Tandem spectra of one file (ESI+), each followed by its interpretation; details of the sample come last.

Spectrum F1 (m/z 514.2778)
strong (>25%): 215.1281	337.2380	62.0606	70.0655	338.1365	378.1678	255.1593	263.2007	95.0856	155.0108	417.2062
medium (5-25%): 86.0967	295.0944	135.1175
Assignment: Fragments with one fitting formula: 135.1175 C10H15+, 95.0856 C7H11+, 86.0967 C5H12N+, 70.0655 C4H8N+, 62.0606 C2H8NO+. Formula candidates: C27H41NNaO7+ (92% of fragment height). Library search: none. Eluted at 7.1 min.

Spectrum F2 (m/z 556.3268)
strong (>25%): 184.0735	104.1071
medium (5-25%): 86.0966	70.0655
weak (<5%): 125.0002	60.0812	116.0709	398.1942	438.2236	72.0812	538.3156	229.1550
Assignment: Fragments with one fitting formula: 104.1071 C5H14NO+, 86.0966 C5H12N+, 70.0655 C4H8N+. Formula: undetermined. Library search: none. Eluted at 7.1 min.

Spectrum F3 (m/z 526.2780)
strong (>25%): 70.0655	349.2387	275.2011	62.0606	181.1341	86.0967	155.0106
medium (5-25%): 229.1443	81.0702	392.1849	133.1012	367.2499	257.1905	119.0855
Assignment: Fragments with one fitting formula: 133.1012 C10H13+, 119.0855 C9H11+, 86.0967 C5H12N+, 81.0702 C6H9+, 70.0655 C4H8N+, 62.0606 C2H8NO+. Formula: undetermined. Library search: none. Eluted at 7.2 min.

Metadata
Source given for the study: 818|Bacteroides thetaiotaomicron
MS platform: Q Exactive
Time: 0 h
Method: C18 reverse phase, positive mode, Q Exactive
Treatment: Beef extract
Extract: C18 SPE, methanol-water (1:1)
Medium: PSB
Project: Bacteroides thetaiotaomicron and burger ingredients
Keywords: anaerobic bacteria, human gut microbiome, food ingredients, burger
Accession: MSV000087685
